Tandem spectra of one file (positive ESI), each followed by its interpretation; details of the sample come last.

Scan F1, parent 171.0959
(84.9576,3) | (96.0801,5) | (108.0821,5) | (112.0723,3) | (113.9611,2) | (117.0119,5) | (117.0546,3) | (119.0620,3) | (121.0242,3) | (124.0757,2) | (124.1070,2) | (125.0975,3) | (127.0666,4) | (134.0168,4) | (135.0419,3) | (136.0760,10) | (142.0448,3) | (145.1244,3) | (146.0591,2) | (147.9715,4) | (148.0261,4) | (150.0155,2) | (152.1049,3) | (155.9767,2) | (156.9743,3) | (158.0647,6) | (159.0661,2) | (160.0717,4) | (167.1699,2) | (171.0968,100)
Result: By mass alone: 96.0801 C6H10N+. No confident formula. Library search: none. Eluted at 53 s.

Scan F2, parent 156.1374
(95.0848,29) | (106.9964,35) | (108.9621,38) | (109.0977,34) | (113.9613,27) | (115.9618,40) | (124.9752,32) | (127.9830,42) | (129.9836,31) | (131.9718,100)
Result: Composition C9H18NO+; not identified further. May be an in-source fragment. Some main peaks are unassigned, so the spectrum may be mixed. Eluted at 110 s.

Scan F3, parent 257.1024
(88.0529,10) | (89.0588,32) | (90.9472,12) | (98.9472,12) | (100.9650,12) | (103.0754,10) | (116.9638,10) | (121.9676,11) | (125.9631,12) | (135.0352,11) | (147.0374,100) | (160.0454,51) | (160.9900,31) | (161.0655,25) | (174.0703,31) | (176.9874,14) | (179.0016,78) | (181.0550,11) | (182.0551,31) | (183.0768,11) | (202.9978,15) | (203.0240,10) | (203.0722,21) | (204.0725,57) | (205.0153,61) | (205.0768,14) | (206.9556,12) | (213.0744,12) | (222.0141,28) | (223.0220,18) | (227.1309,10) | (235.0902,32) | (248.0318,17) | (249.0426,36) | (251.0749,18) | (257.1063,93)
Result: By mass alone: 103.0754 C5H11O2+, 89.0588 C4H9O2+. Commonly read as 89.0588 (polyethylene glycol unit), though other structures fit. No confident formula. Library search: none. Eluted at 138 s.

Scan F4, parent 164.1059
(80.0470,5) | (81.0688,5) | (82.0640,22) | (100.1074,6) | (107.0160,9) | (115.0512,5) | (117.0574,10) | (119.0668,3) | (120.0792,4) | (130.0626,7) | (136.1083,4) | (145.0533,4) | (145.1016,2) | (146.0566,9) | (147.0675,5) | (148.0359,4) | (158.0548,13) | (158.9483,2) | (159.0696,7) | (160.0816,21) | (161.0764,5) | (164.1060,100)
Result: Best ion formula, uncertain: C10H14NO+. This scan alone may not settle the call. Eluted at 165 s.

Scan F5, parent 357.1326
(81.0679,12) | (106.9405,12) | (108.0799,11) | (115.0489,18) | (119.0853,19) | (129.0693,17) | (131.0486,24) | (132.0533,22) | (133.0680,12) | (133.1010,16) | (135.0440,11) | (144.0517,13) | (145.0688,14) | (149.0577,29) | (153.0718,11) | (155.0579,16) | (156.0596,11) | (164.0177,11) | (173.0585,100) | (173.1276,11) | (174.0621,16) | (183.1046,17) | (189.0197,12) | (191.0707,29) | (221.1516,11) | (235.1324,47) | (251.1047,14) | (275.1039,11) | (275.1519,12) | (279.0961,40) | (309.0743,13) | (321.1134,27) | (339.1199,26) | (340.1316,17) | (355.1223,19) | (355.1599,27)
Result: C20H21O6+; most likely C20H20O6 as [M+H]+. No structure assigned. Eluted at 172 s.

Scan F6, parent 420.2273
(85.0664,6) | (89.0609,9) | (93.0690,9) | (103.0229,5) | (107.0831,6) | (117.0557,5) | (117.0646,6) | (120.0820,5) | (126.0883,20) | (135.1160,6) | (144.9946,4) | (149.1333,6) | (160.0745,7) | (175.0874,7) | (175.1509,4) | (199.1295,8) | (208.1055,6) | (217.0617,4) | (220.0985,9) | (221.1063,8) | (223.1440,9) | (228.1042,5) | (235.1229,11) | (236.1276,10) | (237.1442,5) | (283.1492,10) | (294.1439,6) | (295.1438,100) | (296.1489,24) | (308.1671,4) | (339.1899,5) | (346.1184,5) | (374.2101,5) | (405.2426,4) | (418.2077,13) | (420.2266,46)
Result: By mass alone: 135.1160 C10H15+, 117.0646 C4H9N2O2+, 93.0690 C7H9+. No confident formula. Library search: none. Eluted at 172 s.

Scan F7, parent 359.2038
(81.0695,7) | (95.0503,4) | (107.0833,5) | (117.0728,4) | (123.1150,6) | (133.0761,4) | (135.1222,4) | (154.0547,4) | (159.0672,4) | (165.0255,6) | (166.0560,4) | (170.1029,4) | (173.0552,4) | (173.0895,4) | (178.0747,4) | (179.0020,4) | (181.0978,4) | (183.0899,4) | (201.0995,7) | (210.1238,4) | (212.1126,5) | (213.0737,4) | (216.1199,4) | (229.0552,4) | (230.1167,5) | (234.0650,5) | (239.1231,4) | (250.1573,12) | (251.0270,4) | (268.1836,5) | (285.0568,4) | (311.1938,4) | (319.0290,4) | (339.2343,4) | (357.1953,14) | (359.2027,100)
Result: By mass alone: 81.0695 C6H9+. No confident formula. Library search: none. Eluted at 174 s.

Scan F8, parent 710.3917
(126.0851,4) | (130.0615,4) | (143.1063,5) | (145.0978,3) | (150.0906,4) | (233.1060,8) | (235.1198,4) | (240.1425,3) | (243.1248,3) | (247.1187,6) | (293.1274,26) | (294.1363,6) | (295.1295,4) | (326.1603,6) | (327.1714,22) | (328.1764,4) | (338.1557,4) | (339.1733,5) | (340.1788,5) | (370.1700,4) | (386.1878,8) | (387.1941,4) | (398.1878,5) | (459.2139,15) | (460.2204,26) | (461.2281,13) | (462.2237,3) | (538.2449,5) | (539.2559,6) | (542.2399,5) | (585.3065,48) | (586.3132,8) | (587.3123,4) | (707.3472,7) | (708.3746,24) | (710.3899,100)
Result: By mass alone: 150.0906 C9H12NO+, 143.1063 C8H15O2+. No confident formula. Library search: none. Eluted at 181 s.

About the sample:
Sample origin: Homo sapiens
Instrument: maXis
Preparation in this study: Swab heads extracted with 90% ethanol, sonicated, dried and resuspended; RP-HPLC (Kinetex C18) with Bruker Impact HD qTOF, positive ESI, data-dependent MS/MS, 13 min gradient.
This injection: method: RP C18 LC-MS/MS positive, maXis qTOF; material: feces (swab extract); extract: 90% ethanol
Dataset: AMG 500 antibiotics 09222016
Tags: Fecal, American Gut, antibiotic
